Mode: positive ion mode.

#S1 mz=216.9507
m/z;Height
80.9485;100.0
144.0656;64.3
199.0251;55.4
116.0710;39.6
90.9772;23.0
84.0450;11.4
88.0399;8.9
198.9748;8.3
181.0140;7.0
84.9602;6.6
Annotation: Likely inorganic or metal-containing ion. A better scan would help confirm this. tR 34 s.

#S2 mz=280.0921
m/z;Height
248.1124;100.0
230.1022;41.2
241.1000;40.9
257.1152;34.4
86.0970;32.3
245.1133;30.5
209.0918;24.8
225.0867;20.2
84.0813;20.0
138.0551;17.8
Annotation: Ion formula probably C8H20NNaO6P+. A better scan would help confirm this. tR 36 s.

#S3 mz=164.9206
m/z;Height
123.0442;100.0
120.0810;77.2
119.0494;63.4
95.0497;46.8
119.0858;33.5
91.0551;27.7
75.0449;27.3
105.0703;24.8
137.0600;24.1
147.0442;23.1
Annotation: No annotation. tR 37 s.

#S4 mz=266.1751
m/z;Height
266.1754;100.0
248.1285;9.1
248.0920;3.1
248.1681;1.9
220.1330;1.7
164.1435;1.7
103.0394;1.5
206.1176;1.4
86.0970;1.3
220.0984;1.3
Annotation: Ion formula C15H24NO3+; adduct and structure open. tR 39 s.

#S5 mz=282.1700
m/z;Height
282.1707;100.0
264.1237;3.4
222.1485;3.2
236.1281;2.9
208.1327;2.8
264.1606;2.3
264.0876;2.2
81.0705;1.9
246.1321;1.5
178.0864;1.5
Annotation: Ion C15H24NO4+, likely [M+H]+ of C15H23NO4; structure open. tR 40 s.

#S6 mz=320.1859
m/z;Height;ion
320.1860;100.0;precursor
230.1541;7.9;C15H20NO+ loss of C3H6O3
258.1487;2.9;C16H20NO2+ loss of C2H6O2
302.1404;2.4;
302.1759;2.3;C18H24NO3+ loss of H2O
176.1436;2.2;C12H18N+
206.0498;1.5;
202.1230;1.3;C13H16NO+
276.1604;1.2;C16H22NO3+ loss of C2H4O
246.1491;1.2;C15H20NO2+ loss of C3H6O2
Annotation: Ion formula probably C18H26NO4+. tR 40 s.

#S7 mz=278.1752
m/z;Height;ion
278.1754;100.0;precursor
158.0812;3.9;C7H12NO3+
260.1290;3.4;
260.1653;3.1;C16H22NO2+ loss of H2O
232.1329;2.2;C14H18NO2+ loss of C2H6O
218.1173;2.1;C13H16NO2+ loss of C3H8O
260.0929;1.9;
232.0962;1.6;
234.1479;1.5;
163.0868;1.4;
Annotation: Ion formula probably C16H24NO3+. tR 41 s.

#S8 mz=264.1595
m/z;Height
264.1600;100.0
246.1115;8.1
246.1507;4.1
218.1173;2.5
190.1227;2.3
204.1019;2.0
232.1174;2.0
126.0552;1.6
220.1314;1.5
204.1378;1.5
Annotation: Ion formula probably C15H22NO3+. A better scan would help confirm this. tR 41 s.

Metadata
Source given for the study: environmental samples
Instrument: Q Exactive
Preparation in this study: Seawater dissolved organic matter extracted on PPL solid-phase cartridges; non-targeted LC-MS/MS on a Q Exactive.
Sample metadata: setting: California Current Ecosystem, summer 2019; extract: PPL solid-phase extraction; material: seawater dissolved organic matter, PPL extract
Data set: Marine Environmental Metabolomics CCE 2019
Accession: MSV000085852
